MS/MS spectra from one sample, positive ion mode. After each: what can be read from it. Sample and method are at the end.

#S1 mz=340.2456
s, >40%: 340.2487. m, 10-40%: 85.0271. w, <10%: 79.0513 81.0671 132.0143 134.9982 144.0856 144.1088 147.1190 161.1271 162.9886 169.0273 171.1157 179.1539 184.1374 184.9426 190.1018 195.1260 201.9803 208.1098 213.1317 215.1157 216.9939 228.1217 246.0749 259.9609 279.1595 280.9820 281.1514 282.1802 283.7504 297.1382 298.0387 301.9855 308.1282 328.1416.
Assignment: Best ion formula, uncertain: C19H34NO4+. A better scan would help confirm this. Estimated probability 0.81. Elutes at 6.5 min.
Annotated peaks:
340.2487 C19H34NO4+ precursor
228.1217 C11H18NO4+
171.1157 C13H15+
85.0271 C4H5O2+

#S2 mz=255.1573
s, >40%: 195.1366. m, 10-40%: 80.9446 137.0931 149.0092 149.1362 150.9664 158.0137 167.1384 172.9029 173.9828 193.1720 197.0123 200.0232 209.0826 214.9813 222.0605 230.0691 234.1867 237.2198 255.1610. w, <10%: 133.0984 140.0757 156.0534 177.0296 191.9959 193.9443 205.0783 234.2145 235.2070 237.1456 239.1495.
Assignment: Best ion formula, uncertain: C12H24NaO4+. A better scan would help confirm this. Some main peaks are unassigned, so the spectrum may be mixed. Elutes at 6.5 min.

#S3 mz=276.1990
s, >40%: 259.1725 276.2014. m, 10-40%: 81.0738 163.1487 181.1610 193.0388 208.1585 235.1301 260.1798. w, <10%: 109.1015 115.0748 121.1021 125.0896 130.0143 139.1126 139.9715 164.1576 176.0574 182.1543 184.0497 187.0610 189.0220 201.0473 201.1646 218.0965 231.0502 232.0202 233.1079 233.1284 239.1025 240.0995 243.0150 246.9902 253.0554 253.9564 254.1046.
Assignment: Neutral losses: NH3 to 259.1725. Candidate ion formulas, none certain: C14H30NO2S+ 0.14. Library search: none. Elutes at 6.5 min.

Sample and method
Source: Mus musculus
Mass spectrometer: Bruker impact HD (Q-TOF)
Study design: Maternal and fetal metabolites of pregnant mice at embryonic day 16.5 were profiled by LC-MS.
Time: embryonic day 16.5
Data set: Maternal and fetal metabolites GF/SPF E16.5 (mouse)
Tags: Fetomaternal, Germ-Free, Pregnancy, Microbiome
MassIVE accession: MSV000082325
